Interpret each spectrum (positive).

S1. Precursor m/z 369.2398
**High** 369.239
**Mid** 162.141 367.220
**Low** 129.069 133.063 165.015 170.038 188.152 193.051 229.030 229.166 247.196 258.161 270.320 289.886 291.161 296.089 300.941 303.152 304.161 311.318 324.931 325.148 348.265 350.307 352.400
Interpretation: Composition C22H34NaO3+; not identified further. A better scan would help confirm this. It comes off at 454 s.

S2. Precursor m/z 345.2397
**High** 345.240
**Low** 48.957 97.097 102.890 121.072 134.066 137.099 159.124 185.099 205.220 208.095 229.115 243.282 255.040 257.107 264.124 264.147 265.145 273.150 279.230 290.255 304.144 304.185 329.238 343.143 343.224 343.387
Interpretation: Best ion formula, uncertain: C22H33O3+. A better scan would help confirm this. It comes off at 443 s.

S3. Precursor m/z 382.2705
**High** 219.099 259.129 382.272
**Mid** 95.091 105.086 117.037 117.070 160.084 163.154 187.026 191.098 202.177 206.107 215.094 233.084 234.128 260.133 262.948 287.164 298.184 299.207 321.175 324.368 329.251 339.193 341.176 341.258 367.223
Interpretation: Best ion formula, uncertain: C23H37NNaO2+. Another ion of the same compound would help confirm this. Some main peaks are unassigned, so the spectrum may be mixed. It comes off at 466 s.

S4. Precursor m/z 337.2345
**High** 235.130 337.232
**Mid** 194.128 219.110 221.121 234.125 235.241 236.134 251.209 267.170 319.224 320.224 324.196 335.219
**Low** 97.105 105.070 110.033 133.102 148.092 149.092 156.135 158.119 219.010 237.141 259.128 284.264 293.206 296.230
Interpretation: Tentatively the lipid FA 18:1;O2 (C18H34O4, [M+Na]+). A better scan would help confirm this. Estimated probability 0.52. It comes off at 464 s.
Annotated peaks: 105.070 C8H9+; 133.102 C10H13+; 149.092 C8H14NaO+; 235.130 C12H20NaO3+; 293.206 C16H30NaO3+ loss of C2H4O; 319.224 C18H32NaO3+ loss of H2O; 337.232 C18H34NaO4+ (precursor)

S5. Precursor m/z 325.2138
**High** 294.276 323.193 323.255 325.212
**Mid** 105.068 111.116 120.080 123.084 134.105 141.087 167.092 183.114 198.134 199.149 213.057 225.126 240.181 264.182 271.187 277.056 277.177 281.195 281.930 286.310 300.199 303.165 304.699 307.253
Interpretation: Composition C20H30NaO2+; not identified further. Another ion of the same compound would help confirm this. Some main peaks are unassigned, so the spectrum may be mixed. It comes off at 467 s.

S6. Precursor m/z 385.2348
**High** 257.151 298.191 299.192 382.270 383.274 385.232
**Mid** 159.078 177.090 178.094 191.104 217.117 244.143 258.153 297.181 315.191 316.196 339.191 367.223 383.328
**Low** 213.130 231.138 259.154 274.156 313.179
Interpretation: Best ion formula, uncertain: C22H34NaO4+. Estimated probability 0.62. It comes off at 452 s.
Annotated peaks: 159.078 C9H12NaO+; 191.104 C10H16NaO2+; 213.130 C15H17O+; 217.117 C12H18NaO2+; 297.181 C18H26NaO2+ loss of C4H8O2; 315.191 C18H28NaO3+ loss of C4H6O; 339.191 C20H28NaO3+ loss of C2H6O; 367.223 C22H32NaO3+ loss of H2O; 385.232 C22H34NaO4+ (precursor)

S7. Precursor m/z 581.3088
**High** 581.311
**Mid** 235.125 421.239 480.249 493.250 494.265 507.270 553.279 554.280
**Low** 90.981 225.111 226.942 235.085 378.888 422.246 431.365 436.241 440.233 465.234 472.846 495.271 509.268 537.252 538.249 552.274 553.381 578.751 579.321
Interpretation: C35H41N4O4+; most likely C35H40N4O4 as [M+H]+. No structure assigned. A better scan would help confirm this. Estimated probability 0.76. It comes off at 453 s.
Annotated peaks: 225.111 C12H17O4+; 235.125 C16H15N2+; 436.241 C29H30N3O+; 480.249 C32H34NO3+; 493.250 C32H33N2O3+ loss of C3H8N2O; 494.265 C33H36NO3+ loss of C2H5N3O; 495.271 C31H35N4O2+ loss of C4H6O2; 507.270 C32H35N4O2+ loss of C3H6O2; 537.252 C32H33N4O4+ loss of C3H8; 553.279 C33H37N4O4+ loss of C2H4; 581.311 C35H41N4O4+ (precursor)

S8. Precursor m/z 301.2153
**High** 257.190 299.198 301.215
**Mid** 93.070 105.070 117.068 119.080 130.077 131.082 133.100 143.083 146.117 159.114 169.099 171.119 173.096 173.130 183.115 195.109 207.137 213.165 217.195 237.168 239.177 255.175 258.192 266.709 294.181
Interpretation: Best ion formula, uncertain: C20H29O2+. Some main peaks are unassigned, so the spectrum may be mixed. It comes off at 436 s.

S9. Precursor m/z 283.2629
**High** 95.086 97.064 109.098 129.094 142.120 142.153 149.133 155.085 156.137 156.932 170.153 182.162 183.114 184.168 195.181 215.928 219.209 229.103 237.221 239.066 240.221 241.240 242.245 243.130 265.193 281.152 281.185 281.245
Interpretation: Best ion formula, uncertain: C18H35O2+. A better scan would help confirm this. It comes off at 467 s.

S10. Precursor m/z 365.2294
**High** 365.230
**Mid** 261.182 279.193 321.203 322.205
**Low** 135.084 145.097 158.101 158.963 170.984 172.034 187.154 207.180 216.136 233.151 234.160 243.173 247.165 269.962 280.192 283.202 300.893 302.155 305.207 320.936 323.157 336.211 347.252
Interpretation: C19H34NaO5+; most likely C19H34O5 as [M+Na]+. No structure assigned. A better scan would help confirm this. Estimated probability 0.73. It comes off at 485 s.
Annotated peaks: 233.151 C13H22NaO2+; 247.165 C14H24NaO2+; 261.182 C15H26NaO2+; 305.207 C17H30NaO3+ loss of C2H4O2; 365.230 C19H34NaO5+ (precursor)

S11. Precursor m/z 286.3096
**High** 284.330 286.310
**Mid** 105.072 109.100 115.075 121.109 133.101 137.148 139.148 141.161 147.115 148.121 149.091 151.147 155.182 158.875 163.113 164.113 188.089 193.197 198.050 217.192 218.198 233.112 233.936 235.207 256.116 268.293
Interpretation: Best ion formula, uncertain: C18H40NO+. A better scan would help confirm this. It comes off at 439 s.

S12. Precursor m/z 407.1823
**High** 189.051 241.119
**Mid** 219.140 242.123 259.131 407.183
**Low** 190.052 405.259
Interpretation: C23H28NaO5+; most likely C23H28O5 as [M+Na]+. No structure assigned. Estimated probability 0.77. It comes off at 441 s.
Annotated peaks: 189.051 C9H10NaO3+; 219.140 C14H19O2+; 241.119 C14H18NaO2+; 407.183 C23H28NaO5+ (precursor)

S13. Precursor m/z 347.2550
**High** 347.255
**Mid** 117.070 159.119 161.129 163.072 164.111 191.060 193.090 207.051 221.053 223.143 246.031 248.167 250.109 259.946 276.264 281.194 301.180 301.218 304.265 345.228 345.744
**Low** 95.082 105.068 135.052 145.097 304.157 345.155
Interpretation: Best ion formula, uncertain: C22H35O3+. Another ion of the same compound would help confirm this. It comes off at 479 s.

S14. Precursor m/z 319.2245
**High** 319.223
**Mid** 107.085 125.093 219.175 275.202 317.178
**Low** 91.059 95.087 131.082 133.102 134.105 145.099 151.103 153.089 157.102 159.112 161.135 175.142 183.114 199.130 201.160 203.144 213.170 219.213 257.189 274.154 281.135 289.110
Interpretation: Best ion formula, uncertain: C20H31O3+. It comes off at 467 s.

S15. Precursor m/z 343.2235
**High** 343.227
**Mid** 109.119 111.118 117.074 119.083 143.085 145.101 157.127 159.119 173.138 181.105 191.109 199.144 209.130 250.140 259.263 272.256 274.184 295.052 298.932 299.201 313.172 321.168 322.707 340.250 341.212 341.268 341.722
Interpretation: Best ion formula, uncertain: C20H32NaO3+. Another ion of the same compound would help confirm this. It comes off at 457 s.

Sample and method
Species: Cyanobacteria
Instrument: maXis
Preparation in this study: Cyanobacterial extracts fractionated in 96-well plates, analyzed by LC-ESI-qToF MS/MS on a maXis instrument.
Method: LC-ESI-qToF MS/MS, maXis
Project: Cyanobacteria
